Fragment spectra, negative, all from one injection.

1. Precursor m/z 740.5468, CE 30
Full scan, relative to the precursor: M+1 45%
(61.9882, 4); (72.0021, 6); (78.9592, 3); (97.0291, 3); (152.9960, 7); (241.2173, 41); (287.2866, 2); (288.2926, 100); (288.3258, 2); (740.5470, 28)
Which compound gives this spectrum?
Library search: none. Formula candidates: C38H79NO10P-, score 0.84. Under C38H79NO10P-: fragment formulas: 288.2926 C17H38NO2-, 241.2173 C15H29O2-, 152.9960 C3H6O5P-. RT = 762 s

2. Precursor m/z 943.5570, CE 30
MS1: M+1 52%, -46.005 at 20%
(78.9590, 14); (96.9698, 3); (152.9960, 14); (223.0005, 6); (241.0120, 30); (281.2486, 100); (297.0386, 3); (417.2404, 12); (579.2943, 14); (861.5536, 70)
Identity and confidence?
Best ion formula, uncertain: C49H84O15P-. This ion alone may not settle the call. RT = 766 s.
Annotated peaks: 78.9590: O3P-; 152.9960: C3H6O5P-; 223.0005: C6H8O7P-; 241.0120: C6H10O8P-; 281.2486: C18H33O2-; 579.2943: C27H48O11P-

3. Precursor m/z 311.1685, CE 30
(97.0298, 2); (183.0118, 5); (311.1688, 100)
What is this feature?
[M-H]- of C17H28O3S; a weak lead is C11-LAS, CCCCCCC(CCCC)c1ccc(S(=O)(=O)O)cc1 or something close to it. This scan alone may not settle the call. The spectrum may be mixed. RT = 771 s.
Candidates for C17H28O3S [M-H]-, with the chance of each: 0.14 C11-LAS, CCCCCCC(CCCC)c1ccc(S(=O)(=O)O)cc1; 0.04 4-undecan-3-ylbenzenesulfonic acid, CCCCCCCCC(CC)c1ccc(S(=O)(=O)O)cc1; 0.82 not listed
Annotated peaks: 97.0298: C5H5O2-; 183.0118: C8H7O3S-; 311.1688: precursor

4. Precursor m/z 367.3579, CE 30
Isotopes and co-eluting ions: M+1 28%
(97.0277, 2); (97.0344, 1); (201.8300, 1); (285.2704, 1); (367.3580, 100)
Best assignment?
Best ion formula, uncertain: C24H47O2-. RT = 777 s

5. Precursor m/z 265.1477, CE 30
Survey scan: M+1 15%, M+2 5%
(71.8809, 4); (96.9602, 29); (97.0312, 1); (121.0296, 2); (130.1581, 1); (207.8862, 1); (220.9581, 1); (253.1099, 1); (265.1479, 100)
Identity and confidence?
Likely Dodecyl sulfate, CCCCCCCCCCCCOS(=O)(=O)O or a close isomer (C12H26O4S, [M-H]-). Likely class: Organic sulfuric acids and derivatives. RT = 778 s.
Candidates for C12H26O4S [M-H]-, with the chance of each: 0.73 Dodecyl sulfate, CCCCCCCCCCCCOS(=O)(=O)O; 0.27 not listed
Annotated peaks: 96.9602: HO4S-; 265.1479: precursor

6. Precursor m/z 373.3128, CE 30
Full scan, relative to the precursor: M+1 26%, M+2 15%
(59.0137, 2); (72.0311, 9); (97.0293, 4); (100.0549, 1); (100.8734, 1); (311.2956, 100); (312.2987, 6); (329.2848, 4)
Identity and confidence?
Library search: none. Formula candidates: C25H41O2-, score 0.72. Top candidate: [M-H]- of C25H42O2. RT = 778 s

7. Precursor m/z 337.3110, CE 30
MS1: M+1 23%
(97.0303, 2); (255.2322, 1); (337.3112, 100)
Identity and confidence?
C22H41O2-; most likely C22H42O2 as [M-H]-. No structure assigned. This scan alone may not settle the call. RT = 789 s.
Annotated peaks: 97.0303: C5H5O2-; 255.2322: C16H31O2- (C6H10 lost); 337.3112: precursor

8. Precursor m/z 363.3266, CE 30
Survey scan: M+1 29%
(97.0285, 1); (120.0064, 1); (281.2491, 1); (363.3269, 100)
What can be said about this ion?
Best ion formula, uncertain: C24H43O2-. Likely class: Fatty Acyls. RT = 789 s.
Candidates for C24H44O2 [M-H]-, with the chance of each: 0.20 cyclohexyl (Z)-octadec-9-enoate, CCCCCCCCC=CCCCCCCCC(=O)OC1CCCCC1; 0.04 cyclohexyl octadec-6-enoate, CCCCCCCCCCCC=CCCCCC(=O)OC1CCCCC1; 0.04 cyclohexyl octadec-11-enoate, CCCCCCC=CCCCCCCCCCC(=O)OC1CCCCC1; 0.72 not listed
Annotated peaks: 97.0285: C5H5O2-; 281.2491: C18H33O2- (C6H10 lost); 363.3269: precursor

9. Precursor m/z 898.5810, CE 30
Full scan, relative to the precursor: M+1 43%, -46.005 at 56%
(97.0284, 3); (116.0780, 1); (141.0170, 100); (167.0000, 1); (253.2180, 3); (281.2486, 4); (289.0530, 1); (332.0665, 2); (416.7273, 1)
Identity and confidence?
Best ion formula, uncertain: C48H85NO12P-. This ion alone may not settle the call. Some main peaks are unassigned, so the spectrum may be mixed. RT = 802 s

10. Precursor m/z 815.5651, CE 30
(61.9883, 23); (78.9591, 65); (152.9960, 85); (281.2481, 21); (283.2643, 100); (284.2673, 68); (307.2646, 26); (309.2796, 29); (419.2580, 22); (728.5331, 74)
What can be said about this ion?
Composition C44H81NO10P-; not identified further. Likely class: Glycerophospholipids. What was isolated is the M+1 isotope of that ion. RT = 810 s

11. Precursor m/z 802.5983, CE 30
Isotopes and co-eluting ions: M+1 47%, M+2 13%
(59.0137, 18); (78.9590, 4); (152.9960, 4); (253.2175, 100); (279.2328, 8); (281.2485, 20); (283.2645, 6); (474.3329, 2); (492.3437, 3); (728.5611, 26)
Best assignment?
Likely the lipid PC O-34:2 (C42H82NO7P, [M+CH3COO]-). RT = 816 s.
Annotated peaks: 59.0137: C2H3O2-; 78.9590: O3P-; 152.9960: C3H6O5P-; 253.2175: C16H29O2-; 279.2328: C18H31O2-; 281.2485: C18H33O2-; 283.2645: C18H35O2-; 728.5611: C41H79NO7P- (C3H6O2 lost)

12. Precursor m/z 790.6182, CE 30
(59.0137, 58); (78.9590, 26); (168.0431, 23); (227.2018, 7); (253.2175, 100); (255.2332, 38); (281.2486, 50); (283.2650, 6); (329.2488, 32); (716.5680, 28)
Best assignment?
Likely the lipid SM 36:1;O2 (C41H83N2O6P, [M+CH3COO]-). What was isolated is the M+1 isotope of that ion. The spectrum may be mixed. RT = 817 s

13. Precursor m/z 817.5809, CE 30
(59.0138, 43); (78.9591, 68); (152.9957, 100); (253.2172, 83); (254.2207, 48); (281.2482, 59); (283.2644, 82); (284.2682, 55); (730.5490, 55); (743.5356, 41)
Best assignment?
Likely the lipid PS 38:1 (C44H84NO10P, [M-H]-). What was isolated is the M+1 isotope of that ion. RT = 820 s

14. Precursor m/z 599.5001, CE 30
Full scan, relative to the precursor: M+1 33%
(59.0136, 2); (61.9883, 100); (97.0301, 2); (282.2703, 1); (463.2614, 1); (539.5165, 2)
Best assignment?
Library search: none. Formula candidates: C34H67N2O6-, score 0.38. RT = 820 s

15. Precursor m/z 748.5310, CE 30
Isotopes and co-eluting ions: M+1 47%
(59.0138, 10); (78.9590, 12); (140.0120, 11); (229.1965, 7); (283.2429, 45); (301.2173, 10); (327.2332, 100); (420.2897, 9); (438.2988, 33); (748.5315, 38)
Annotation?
Tentatively the lipid PE O-38:6 (C43H76NO7P, [M-H]-). RT = 824 s.
Annotated peaks: 59.0138: C2H3O2-; 78.9590: O3P-; 140.0120: C2H7NO4P-; 229.1965: C17H25-; 283.2429: C21H31-; 301.2173: C20H29O2-; 327.2332: C22H31O2-; 420.2897: C21H43NO5P-; 748.5315: precursor

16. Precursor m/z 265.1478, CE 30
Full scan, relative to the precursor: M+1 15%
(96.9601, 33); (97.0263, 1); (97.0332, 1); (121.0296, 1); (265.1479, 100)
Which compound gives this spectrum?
Likely Dodecyl sulfate, CCCCCCCCCCCCOS(=O)(=O)O or a close isomer (C12H26O4S, [M-H]-). Likely class: Organic sulfuric acids and derivatives. RT = 833 s.
Candidates for C12H26O4S [M-H]-, with the chance of each: 0.73 Dodecyl sulfate, CCCCCCCCCCCCOS(=O)(=O)O; 0.27 not listed
Annotated peaks: 96.9601: HO4S-; 265.1479: precursor

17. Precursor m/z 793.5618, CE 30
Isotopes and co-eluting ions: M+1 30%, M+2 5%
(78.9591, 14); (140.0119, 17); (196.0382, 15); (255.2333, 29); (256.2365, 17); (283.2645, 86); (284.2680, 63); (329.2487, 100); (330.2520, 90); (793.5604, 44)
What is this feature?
Likely the lipid PE 40:5 (C45H80NO8P, [M-H]-). What was isolated is the M+1 isotope of that ion. RT = 836 s

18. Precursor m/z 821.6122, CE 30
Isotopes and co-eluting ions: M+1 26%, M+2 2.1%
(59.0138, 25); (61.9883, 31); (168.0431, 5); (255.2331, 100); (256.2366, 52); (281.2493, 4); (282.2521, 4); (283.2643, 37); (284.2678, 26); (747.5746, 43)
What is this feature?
Composition C44H87NO10P-; not identified further. Likely class: Glycerophospholipids. What was isolated is the M+1 isotope of that ion. RT = 839 s

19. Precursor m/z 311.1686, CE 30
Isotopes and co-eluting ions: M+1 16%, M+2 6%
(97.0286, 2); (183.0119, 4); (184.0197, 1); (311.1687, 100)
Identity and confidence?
[M-H]- of C17H28O3S; a weak lead is 4-undecan-3-ylbenzenesulfonic acid, CCCCCCCCC(CC)c1ccc(S(=O)(=O)O)cc1 or something close to it. Likely class: Benzene and substituted derivatives. RT = 843 s.
Candidates for C17H28O3S [M-H]-, with the chance of each: 0.07 4-undecan-3-ylbenzenesulfonic acid, CCCCCCCCC(CC)c1ccc(S(=O)(=O)O)cc1; 0.06 4-undecan-2-ylbenzenesulfonic acid, CCCCCCCCCC(C)c1ccc(S(=O)(=O)O)cc1; 0.03 C11-LAS, CCCCCCC(CCCC)c1ccc(S(=O)(=O)O)cc1; 0.84 not listed
Annotated peaks: 97.0286: C5H5O2-; 183.0119: C8H7O3S-; 184.0197: C8H8O3S-•; 311.1687: precursor

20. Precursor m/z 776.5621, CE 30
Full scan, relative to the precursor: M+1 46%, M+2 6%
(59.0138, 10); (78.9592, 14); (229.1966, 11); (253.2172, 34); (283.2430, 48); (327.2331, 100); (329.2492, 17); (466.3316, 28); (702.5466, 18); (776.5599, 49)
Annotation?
Tentatively the lipid PE O-40:6 (C45H80NO7P, [M-H]-). RT = 848 s.
Annotated peaks: 59.0138: C2H3O2-; 78.9592: O3P-; 229.1966: C17H25-; 253.2172: C16H29O2-; 283.2430: C21H31-; 329.2492: C22H33O2-; 776.5599: precursor

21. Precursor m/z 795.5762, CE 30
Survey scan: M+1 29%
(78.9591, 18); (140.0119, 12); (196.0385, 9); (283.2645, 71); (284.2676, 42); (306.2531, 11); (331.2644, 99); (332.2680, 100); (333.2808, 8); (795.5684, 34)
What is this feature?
Composition C45H81NO8P-; not identified further. Likely class: Glycerophospholipids. What was isolated is the M+1 isotope of that ion. RT = 848 s

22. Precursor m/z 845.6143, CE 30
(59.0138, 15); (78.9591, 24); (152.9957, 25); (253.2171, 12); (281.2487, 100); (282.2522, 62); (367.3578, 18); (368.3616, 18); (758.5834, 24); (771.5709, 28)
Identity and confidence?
Likely the lipid PS 40:1 (C46H88NO10P, [M-H]-). What was isolated is the M+1 isotope of that ion. RT = 852 s

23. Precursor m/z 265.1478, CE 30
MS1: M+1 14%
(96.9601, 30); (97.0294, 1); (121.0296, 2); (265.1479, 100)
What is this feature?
Likely Dodecyl sulfate, CCCCCCCCCCCCOS(=O)(=O)O or a close isomer (C12H26O4S, [M-H]-). Likely class: Organic sulfuric acids and derivatives. RT = 854 s.
Candidates for C12H26O4S [M-H]-, with the chance of each: 0.74 Dodecyl sulfate, CCCCCCCCCCCCOS(=O)(=O)O; 0.26 not listed
Annotated peaks: 96.9601: HO4S-; 265.1479: precursor

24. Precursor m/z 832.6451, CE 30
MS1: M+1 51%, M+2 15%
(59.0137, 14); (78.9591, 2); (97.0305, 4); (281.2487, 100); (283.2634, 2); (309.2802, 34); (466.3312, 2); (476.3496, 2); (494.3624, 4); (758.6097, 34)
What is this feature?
Tentatively the lipid PC O-36:1 (C44H88NO7P, [M+CH3COO]-). RT = 859 s.
Annotated peaks: 59.0137: C2H3O2-; 97.0305: C5H5O2-; 281.2487: C18H33O2-; 309.2802: C20H37O2-

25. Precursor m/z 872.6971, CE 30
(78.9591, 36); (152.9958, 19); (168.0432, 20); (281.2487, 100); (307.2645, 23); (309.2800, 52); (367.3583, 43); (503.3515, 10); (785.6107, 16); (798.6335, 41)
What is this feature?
C49H96N2O8P-; most likely C47H93N2O6P as [M+CH3COO]-. No structure assigned. Likely class: Sphingolipids. What was isolated is the M+1 isotope of that ion. The spectrum may be mixed. RT = 860 s

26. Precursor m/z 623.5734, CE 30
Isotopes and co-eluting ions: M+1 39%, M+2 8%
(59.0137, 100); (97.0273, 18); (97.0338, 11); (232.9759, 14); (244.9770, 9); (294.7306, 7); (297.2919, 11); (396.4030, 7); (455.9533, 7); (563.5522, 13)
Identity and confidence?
Best ion formula, uncertain: C38H75N2O4-. RT = 865 s.
Annotated peaks: 59.0137: C2H3O2-; 297.2919: C18H37N2O-; 563.5522: C36H71N2O2- (C2H4O2 lost)

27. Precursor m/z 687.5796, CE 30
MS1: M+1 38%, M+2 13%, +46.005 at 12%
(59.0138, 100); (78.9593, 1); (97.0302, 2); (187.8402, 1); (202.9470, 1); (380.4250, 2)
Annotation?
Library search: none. Formula candidates: C39H80N2O5P-, score 0.11. By mass alone: 59.0138 C2H3O2-. RT = 867 s

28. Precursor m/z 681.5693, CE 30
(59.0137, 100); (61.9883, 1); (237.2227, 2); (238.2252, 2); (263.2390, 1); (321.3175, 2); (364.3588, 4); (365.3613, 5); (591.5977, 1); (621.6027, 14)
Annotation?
Best ion formula, uncertain: C41H77O7-. This scan alone may not settle the call. The spectrum may be mixed. RT = 888 s.
Annotated peaks: 59.0137: C2H3O2-

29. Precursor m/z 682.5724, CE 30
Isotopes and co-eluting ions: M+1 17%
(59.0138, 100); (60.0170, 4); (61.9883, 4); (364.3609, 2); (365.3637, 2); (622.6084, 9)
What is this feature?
Best ion formula, uncertain: C41H77O7-. What was isolated is the M+1 isotope of that ion. RT = 888 s

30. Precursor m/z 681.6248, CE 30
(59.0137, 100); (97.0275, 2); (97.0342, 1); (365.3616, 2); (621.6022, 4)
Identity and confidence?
[M+CH3COO]- of Cer 40:1;O2, C40H79NO3. What was isolated is the M+1 isotope of that ion. The spectrum may be mixed. RT = 893 s

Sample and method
Organism: Mus musculus
Mass spectrometer: Thermo Q Exactive Plus Orbitrap
Study design: Mouse N2A cells lacking Piezo1 were transfected with an empty tdTomato vector (mock), TMEM120A or TMEM120B. Lipid profiles were compared to test whether TMEM120A changes cellular lipid content, which could explain its inhibition of PIEZO2 channels.
Method: negative ionization, reversed phase lipidomics
Material: Neuro2A cells
Time: 48 hours after transfection
Strain: N2A Piezo1 knockout cell line
This injection: chromatography: Reversed phase; Agilent InfinityLab Poroshell 120 EC-C18 (100 x 3mm,2.7um)
Study: Analysis of lipid profiles of N2A-Pz1-KO cells expressing tdTOMATO-vector (mock), TMEM120A, or TMEM120B
Accession: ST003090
